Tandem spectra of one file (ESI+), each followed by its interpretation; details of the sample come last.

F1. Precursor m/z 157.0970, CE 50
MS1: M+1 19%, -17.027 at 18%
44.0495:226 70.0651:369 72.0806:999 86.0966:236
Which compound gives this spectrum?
Ion C7H13N2O2+, likely [M+H]+ of C7H12N2O2; structure open. RT 8.0 min.
Annotated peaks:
  44.0495 C2H6N+
  70.0651 C4H8N+ (loss of C3H5NO2)
  72.0806 C4H10N+ (loss of C3H3NO2)
  86.0966 C5H12N+ (loss of C2HNO2)

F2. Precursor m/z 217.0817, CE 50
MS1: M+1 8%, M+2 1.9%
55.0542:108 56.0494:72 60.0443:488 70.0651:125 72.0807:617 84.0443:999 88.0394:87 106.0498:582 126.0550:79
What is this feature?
[M+H]+ of C8H12N2O5; a weak lead is O=C1CCC(C(=O)NC(CO)C(=O)O)N1 or something close to it. RT 8.0 min.
Annotated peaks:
  55.0542 C4H7+
  56.0494 C3H6N+
  60.0443 C2H6NO+
  70.0651 C4H8N+
  72.0807 C4H10N+
  84.0443 C4H6NO+
  88.0394 C3H6NO2+
  106.0498 C3H8NO3+
  126.0550 C6H8NO2+ (loss of C2H5NO3)
Ranked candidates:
  O=C1CCC(C(=O)NC(CO)C(=O)O)N1 as [M+H]+: 0.35
  H-glu-ser-oh, NC(CCC(=O)O)C(=O)NC(CO)C(=O)O as [M+H-H2O]+: 0.09
  none of these: 0.56

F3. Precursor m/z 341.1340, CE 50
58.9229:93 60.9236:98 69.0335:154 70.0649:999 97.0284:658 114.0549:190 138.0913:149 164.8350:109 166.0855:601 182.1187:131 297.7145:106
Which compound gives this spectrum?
Ion C15H21N2O7+, likely [M+H]+ of C15H20N2O7; structure open. Class: Carboxylic acids and derivatives. RT 8.0 min.
Annotated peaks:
  69.0335 C4H5O+
  70.0649 C4H8N+
  97.0284 C5H5O2+
  114.0549 C5H8NO2+
  138.0913 C8H12NO+
  166.0855 C9H12NO2+

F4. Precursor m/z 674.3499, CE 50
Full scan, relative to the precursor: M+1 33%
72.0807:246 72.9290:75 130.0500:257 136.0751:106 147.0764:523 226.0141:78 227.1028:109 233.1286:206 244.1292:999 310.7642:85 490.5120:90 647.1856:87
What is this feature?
[M+H]+ of C32H47N7O9; a weak lead is CC(N)C(=O)NC(C(=O)N1CCCC1C(=O)NC(Cc1ccc(O)cc1)C(=O)N1CCCC1C(=O)NC(CCC(N)=O)C(=O)O)C(C)C or something close to it. RT 8.0 min.
Annotated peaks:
  72.0807 C4H10N+
  130.0500 C5H8NO3+
  136.0751 C8H10NO+
  147.0764 C5H11N2O3+
  227.1028 C10H15N2O4+
  233.1286 C13H17N2O2+
  244.1292 C10H18N3O4+
Ranked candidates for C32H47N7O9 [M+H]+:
  CC(N)C(=O)NC(C(=O)N1CCCC1C(=O)NC(Cc1ccc(O)cc1)C(=O)N1CCCC1C(=O)NC(CCC(N)=O)C(=O)O)C(C)C: 0.30
  none of these: 0.70

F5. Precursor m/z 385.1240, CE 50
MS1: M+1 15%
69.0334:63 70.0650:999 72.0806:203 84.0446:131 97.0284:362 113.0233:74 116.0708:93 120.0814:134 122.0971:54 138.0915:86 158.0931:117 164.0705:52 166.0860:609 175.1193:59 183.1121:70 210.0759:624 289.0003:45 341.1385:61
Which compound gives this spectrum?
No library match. Formula candidates: C16H21N2O9+ (77% of fragment height). Top candidate: [M+H]+ of C16H20N2O9. If C16H21N2O9+: peaks explained: 210.0759 C10H12NO4+, 183.1121 C9H15N2O2+, 166.0860 C9H12NO2+, 164.0705 C9H10NO2+, 138.0915 C8H12NO+, 122.0971 C8H12N+, 120.0814 C8H10N+, 116.0708 C5H10NO2+, 113.0233 C5H5O3+, 97.0284 C5H5O2+, 84.0446 C4H6NO+, 72.0806 C4H10N+, 70.0650 C4H8N+, 69.0334 C4H5O+. RT 8.0 min.

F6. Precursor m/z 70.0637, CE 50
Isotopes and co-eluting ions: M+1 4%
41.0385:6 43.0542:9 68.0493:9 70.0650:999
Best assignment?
Best ion formula, uncertain: C4H8N+. RT 8.0 min.
Annotated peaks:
  41.0385 C3H5+ (loss of CH3N)
  43.0542 C3H7+ (loss of HCN)
  70.0650 C4H8N+ precursor

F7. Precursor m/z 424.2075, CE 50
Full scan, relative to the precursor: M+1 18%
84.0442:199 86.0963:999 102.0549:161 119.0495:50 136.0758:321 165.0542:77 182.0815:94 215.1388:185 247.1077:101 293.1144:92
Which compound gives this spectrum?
[M+H]+ of C20H29N3O7; a weak lead is Ile-Glu-Tyr, CCC(C)C(N)C(=O)NC(CCC(=O)O)C(=O)NC(Cc1ccc(O)cc1)C(=O)O or something close to it. RT 8.0 min.
Annotated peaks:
  84.0442 C4H6NO+
  86.0963 C5H12N+
  102.0549 C4H8NO2+
  119.0495 C8H7O+
  136.0758 C8H10NO+
  165.0542 C9H9O3+
  182.0815 C9H12NO3+
  215.1388 C10H19N2O3+
  247.1077 C13H15N2O3+
Ranked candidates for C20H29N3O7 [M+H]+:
  Ile-Glu-Tyr, CCC(C)C(N)C(=O)NC(CCC(=O)O)C(=O)NC(Cc1ccc(O)cc1)C(=O)O: 0.33
  Leu-Glu-Tyr, CC(C)CC(N)C(=O)NC(CCC(=O)O)C(=O)NC(Cc1ccc(O)cc1)C(=O)O: 0.05
  none of these: 0.62

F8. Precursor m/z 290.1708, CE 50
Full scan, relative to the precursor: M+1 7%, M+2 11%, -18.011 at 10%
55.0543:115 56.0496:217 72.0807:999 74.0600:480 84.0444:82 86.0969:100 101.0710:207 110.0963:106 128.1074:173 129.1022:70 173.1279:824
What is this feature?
[M+H]+ of C12H23N3O5; a weak lead is Thr-Val-Ala, CC(NC(=O)C(NC(=O)C(N)C(C)O)C(C)C)C(=O)O or something close to it. RT 8.0 min.
Annotated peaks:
  55.0543 C4H7+
  56.0496 C3H6N+
  72.0807 C4H10N+
  74.0600 C3H8NO+
  84.0444 C4H6NO+
  86.0969 C5H12N+
  101.0710 C4H9N2O+
  110.0963 C7H12N+
  128.1074 C7H14NO+
  129.1022 C6H13N2O+
  173.1279 C8H17N2O2+
Ranked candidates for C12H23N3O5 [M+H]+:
  Thr-Val-Ala, CC(NC(=O)C(NC(=O)C(N)C(C)O)C(C)C)C(=O)O: 0.61
  none of these: 0.39

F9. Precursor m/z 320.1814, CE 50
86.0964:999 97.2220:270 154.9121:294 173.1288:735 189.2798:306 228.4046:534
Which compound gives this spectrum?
Ion C13H26N3O6+, likely [M+H]+ of C13H25N3O6; structure open. This scan alone may not settle the call. RT 8.0 min.
Annotated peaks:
  86.0964 C5H12N+
  173.1288 C8H17N2O2+
Ranked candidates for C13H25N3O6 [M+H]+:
  Ser-Leu-Thr, CC(C)CC(NC(=O)C(N)CO)C(=O)NC(C(=O)O)C(C)O: 0.12
  Ser-Ile-Thr, CCC(C)C(NC(=O)C(N)CO)C(=O)NC(C(=O)O)C(C)O: 0.10
  none of these: 0.78

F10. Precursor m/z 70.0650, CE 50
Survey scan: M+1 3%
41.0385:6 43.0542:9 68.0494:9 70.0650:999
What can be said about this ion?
Composition C4H8N+; not identified further. Possibly formed in the source. RT 8.0 min.
Annotated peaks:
  41.0385 C3H5+ (loss of CH3N)
  43.0542 C3H7+ (loss of HCN)
  70.0650 C4H8N+ precursor

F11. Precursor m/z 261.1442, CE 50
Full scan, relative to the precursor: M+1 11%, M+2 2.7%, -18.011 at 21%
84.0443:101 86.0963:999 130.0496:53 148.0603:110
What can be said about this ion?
Likely Leu-Glu, CC(C)CC(N)C(=O)NC(CCC(=O)O)C(=O)O or a close isomer (C11H20N2O5, [M+H]+). Class: Carboxylic acids and derivatives. RT 8.0 min.
Annotated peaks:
  84.0443 C4H6NO+
  86.0963 C5H12N+
  130.0496 C5H8NO3+
  148.0603 C5H10NO4+
Ranked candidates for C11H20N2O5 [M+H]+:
  Leu-Glu, CC(C)CC(N)C(=O)NC(CCC(=O)O)C(=O)O: 0.88
  none of these: 0.12

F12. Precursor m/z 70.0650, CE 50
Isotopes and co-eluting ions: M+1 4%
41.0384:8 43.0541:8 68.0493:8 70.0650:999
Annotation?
Composition C4H8N+; not identified further. Possibly formed in the source. RT 8.1 min.
Annotated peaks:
  41.0384 C3H5+ (loss of CH3N)
  43.0541 C3H7+ (loss of HCN)
  70.0650 C4H8N+ precursor

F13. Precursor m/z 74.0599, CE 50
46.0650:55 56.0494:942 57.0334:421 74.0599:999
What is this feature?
Ion C3H8NO+, likely [M+H]+ of C3H7NO; structure open. RT 8.1 min.
Annotated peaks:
  46.0650 C2H8N+ (loss of CO)
  56.0494 C3H6N+ (loss of H2O)
  57.0334 C3H5O+ (loss of NH3)
  74.0599 C3H8NO+ precursor
Ranked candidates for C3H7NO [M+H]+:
  Aminoacetone, CC(=O)CN: 0.39
  Propanamide, CCC(N)=O: 0.09
  2-aminoprop-2-en-1-ol, C=C(N)CO: 0.03
  none of these: 0.49

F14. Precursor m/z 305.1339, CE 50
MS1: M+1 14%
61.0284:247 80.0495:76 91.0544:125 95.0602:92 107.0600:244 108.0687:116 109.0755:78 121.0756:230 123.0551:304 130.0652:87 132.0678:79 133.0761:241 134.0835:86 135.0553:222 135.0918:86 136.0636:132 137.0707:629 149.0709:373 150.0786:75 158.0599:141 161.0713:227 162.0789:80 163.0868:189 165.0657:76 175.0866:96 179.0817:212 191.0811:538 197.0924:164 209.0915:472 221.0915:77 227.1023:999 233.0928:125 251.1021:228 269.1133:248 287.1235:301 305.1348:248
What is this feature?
Likely Deoxyfructosazine, OCC(O)C(O)Cc1cnc(C(O)C(O)C(O)CO)cn1 or a close isomer (C12H20N2O7, [M+H]+). RT 8.1 min.
Annotated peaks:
  61.0284 C2H5O2+
  80.0495 C5H6N+
  91.0544 C7H7+
  95.0602 C5H7N2+
  107.0600 C6H7N2+
  108.0687 C6H8N2+•
  109.0755 C6H9N2+
  121.0756 C7H9N2+
  123.0551 C6H7N2O+
  130.0652 C9H8N+
  133.0761 C8H9N2+
  135.0553 C7H7N2O+
  135.0918 C8H11N2+
  136.0636 C7H8N2O+•
  137.0707 C7H9N2O+
  149.0709 C8H9N2O+
  158.0599 C10H8NO+
  161.0713 C9H9N2O+
  163.0868 C9H11N2O+
  165.0657 C8H9N2O2+
  175.0866 C10H11N2O+
  179.0817 C9H11N2O2+
  191.0811 C10H11N2O2+
  197.0924 C9H13N2O3+
  209.0915 C10H13N2O3+ (loss of C2H8O4)
  221.0915 C11H13N2O3+ (loss of CH8O4)
  227.1023 C10H15N2O4+ (loss of C2H6O3)
  233.0928 C12H13N2O3+ (loss of H8O4)
  251.1021 C12H15N2O4+ (loss of 3 H2O)
  269.1133 C12H17N2O5+ (loss of 2 H2O)
  287.1235 C12H19N2O6+ (loss of H2O)
  305.1348 C12H21N2O7+ precursor
Ranked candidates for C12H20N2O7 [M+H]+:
  Deoxyfructosazine, OCC(O)C(O)Cc1cnc(C(O)C(O)C(O)CO)cn1: 0.30
  OCC(O)C(O)Cc1cncc(C(O)C(O)C(O)CO)n1: 0.11
  none of these: 0.59

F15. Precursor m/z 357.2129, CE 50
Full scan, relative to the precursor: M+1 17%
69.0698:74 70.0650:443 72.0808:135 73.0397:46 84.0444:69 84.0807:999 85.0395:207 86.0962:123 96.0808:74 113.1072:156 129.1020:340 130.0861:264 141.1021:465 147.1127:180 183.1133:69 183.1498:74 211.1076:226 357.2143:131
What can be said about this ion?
Ion C16H29N4O5+, likely [M+H]+ of C16H28N4O5; structure open. RT 8.0 min.
Annotated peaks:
  69.0698 C5H9+
  70.0650 C4H8N+
  72.0808 C4H10N+
  73.0397 C2H5N2O+
  84.0444 C4H6NO+
  84.0807 C5H10N+
  85.0395 C3H5N2O+
  86.0962 C5H12N+
  96.0808 C6H10N+
  113.1072 C6H13N2+
  129.1020 C6H13N2O+
  130.0861 C6H12NO2+
  141.1021 C7H13N2O+
  147.1127 C6H15N2O2+
  183.1133 C9H15N2O2+
  183.1498 C10H19N2O+
  211.1076 C10H15N2O3+
  357.2143 C16H29N4O5+ precursor
Ranked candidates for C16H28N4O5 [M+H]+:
  PyroGlu-Val-Lys, CC(C)C(NC(=O)C1CCC(=O)N1)C(=O)NC(CCCCN)C(=O)O: 0.26
  none of these: 0.74

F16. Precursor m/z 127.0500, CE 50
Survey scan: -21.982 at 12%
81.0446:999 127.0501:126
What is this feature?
Ion C5H7N2O2+, likely [M+H]+ of C5H6N2O2; structure open. RT 8.1 min.
Annotated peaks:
  81.0446 C4H5N2+ (loss of CH2O2)
  127.0501 C5H7N2O2+ precursor
Ranked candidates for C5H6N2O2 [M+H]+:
  4-imidazoleacetic acid, O=C(O)Cc1cnc[nH]1: 0.30
  1-Imidazoleacetic acid, O=C(O)Cn1ccnc1: 0.15
  none of these: 0.55

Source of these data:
Species: Escherichia coli
MS platform: Thermo Orbitrap Exploris 240
Time: 0 h
Material: culture supernatant
Treatment: untreated growth control
Strain: clinical isolate
Data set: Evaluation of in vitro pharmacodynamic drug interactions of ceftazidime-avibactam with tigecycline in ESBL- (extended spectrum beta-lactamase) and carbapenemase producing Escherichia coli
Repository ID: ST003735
